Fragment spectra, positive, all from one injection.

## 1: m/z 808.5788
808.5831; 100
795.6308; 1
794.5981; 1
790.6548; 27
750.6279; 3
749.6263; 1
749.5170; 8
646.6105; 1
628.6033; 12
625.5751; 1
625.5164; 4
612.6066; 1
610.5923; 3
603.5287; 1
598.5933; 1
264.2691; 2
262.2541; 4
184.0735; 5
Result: Best ion formula, uncertain: C44H84NNaO8P+. It comes off at 7.5 min.

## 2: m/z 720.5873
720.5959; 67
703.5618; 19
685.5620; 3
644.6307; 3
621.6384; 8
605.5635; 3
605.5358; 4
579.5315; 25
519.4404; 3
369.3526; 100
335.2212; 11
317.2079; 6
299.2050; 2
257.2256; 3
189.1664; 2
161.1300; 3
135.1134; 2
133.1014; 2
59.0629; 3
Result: Best ion formula, uncertain: C45H79NNaO4+. This ion alone may not settle the call. It comes off at 8.8 min.
Peak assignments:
- 317.2079: C18H30NaO3+
- 369.3526: C27H45+
- 579.5315: C35H72NaO4+
- 703.5618: C45H76NaO4+ (NH3 lost)
- 720.5959: precursor

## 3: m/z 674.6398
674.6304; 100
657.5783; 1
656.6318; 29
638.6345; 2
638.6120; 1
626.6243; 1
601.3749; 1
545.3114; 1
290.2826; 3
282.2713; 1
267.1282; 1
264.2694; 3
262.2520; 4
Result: Precursor loses H2O to 656.6318. Ranked ion formulas (unconfirmed): C44H84NO3+ (score 0.79, explains 50%). If right, neutral C44H83NO3, [M+H]+. Assuming C44H84NO3+: fragments: 656.6318 C44H82NO2+, 264.2694 C18H34N+, 262.2520 C18H32N+. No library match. It comes off at 8.6 min.

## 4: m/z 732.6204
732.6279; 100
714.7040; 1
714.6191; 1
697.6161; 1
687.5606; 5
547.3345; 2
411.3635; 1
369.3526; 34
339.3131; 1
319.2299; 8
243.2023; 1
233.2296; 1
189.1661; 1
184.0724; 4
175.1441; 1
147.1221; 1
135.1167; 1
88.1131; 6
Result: Precursor loses C2H7N to 687.5606. By mass alone: 88.1131 C5H14N+. No confident formula. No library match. It comes off at 9.3 min.

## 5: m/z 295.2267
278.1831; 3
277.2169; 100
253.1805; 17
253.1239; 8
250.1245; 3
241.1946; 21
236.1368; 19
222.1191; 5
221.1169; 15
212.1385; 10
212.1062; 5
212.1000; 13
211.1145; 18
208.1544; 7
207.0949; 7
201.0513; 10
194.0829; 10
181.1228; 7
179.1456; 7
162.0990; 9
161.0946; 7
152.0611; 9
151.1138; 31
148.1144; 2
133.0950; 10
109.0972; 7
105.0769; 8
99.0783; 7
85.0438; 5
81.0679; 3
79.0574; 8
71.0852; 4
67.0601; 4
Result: Precursor loses H2O to 277.2169, C3H6 to 253.1805, 3 H2O to 241.1946. No confident formula. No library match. It comes off at 8.5 min.

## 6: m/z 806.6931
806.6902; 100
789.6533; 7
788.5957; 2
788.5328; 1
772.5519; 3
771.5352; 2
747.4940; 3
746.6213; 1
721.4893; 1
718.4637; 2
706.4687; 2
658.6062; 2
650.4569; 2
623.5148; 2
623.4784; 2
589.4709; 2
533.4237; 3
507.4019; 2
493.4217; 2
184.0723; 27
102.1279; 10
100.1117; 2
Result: By mass alone: 102.1279 C6H16N+, 100.1117 C6H14N+. No confident formula. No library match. It comes off at 8.6 min.

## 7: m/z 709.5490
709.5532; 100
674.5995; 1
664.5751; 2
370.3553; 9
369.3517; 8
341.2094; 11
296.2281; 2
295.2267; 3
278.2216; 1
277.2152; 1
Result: Best ion formula, uncertain: C47H74NaO3+. This ion alone may not settle the call. It comes off at 9.4 min.
Peak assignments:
- 341.2094: C20H30NaO3+
- 709.5532: precursor

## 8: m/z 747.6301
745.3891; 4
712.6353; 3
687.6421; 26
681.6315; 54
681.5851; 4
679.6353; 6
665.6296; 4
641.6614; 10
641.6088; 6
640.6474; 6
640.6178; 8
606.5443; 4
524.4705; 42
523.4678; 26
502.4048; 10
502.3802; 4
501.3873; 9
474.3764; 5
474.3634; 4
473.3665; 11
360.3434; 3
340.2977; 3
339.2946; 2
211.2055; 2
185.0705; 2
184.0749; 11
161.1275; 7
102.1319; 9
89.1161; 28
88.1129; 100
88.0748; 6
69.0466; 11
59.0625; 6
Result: By mass alone: 88.1129 C5H14N+, 88.0748 C4H10NO+. No confident formula. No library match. It comes off at 9.2 min.

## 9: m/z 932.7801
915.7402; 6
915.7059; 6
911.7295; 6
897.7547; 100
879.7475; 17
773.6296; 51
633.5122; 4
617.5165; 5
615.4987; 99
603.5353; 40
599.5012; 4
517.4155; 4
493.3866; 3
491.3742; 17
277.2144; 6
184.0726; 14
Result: Best ion formula, uncertain: C57H104NO8+. The selected precursor is its M+2 isotope peak. It comes off at 8.7 min.

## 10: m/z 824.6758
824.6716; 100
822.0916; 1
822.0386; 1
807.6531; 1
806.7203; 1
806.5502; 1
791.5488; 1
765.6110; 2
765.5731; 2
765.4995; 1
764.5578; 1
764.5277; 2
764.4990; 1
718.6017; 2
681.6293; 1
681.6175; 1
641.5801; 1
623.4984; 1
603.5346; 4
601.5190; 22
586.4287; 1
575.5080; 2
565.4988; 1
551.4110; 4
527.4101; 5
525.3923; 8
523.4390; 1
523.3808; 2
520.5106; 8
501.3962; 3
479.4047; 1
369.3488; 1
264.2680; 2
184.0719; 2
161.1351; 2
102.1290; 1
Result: Best ion formula, uncertain: C52H90NO6+. This scan alone may not settle the call. It comes off at 9.4 min.
Peak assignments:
- 264.2680: C18H34N+
- 501.3962: C32H53O4+
- 520.5106: C34H66NO2+
- 523.3808: C34H51O4+
- 525.3923: C34H53O4+
- 527.4101: C34H55O4+
- 551.4110: C36H55O4+
- 565.4988: C39H65O2+
- 601.5190: C39H69O4+
- 603.5346: C39H71O4+
- 718.6017: C44H80NO6+
- 807.6531: C52H87O6+ (NH3 lost)
- 824.6716: precursor

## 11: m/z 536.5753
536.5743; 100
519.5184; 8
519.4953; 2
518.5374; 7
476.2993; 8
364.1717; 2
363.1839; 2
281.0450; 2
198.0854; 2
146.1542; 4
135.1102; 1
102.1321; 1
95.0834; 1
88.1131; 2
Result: By mass alone: 146.1542 C8H20NO+, 88.1131 C5H14N+. No confident formula. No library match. It comes off at 8.8 min.

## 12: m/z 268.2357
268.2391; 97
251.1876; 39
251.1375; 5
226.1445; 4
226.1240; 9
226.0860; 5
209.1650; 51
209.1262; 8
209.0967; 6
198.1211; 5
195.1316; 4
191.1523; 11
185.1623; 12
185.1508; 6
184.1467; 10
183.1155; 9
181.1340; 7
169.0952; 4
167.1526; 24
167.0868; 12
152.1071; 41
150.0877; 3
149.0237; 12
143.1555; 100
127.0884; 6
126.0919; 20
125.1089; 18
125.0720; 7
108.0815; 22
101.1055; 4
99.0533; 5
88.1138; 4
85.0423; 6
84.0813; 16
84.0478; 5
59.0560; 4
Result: By mass alone: 143.1555 C8H19N2+. No confident formula. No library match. It comes off at 8.8 min.

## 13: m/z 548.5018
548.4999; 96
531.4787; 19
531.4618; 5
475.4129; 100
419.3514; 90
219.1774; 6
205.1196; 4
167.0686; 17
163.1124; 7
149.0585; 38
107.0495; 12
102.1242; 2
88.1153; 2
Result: Precursor loses NH3 to 531.4787. By mass alone: 163.1124 C11H15O+. No confident formula. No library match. It comes off at 8.5 min.

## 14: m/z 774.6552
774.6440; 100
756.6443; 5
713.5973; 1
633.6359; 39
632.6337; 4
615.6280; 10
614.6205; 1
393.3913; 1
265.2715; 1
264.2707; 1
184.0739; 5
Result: Best ion formula, uncertain: C44H90N2O6P+. The selected precursor is its M+1 isotope peak. It comes off at 8.3 min.

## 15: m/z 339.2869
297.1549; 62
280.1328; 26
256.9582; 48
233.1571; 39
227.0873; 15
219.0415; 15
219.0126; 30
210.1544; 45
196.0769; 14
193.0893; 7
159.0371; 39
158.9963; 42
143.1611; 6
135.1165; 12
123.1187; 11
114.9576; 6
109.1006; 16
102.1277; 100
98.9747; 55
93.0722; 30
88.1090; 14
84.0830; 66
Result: By mass alone: 135.1165 C10H15+, 109.1006 C8H13+, 102.1277 C6H16N+. No confident formula. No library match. It comes off at 7.5 min.

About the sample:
Run type: pooled QC
Method: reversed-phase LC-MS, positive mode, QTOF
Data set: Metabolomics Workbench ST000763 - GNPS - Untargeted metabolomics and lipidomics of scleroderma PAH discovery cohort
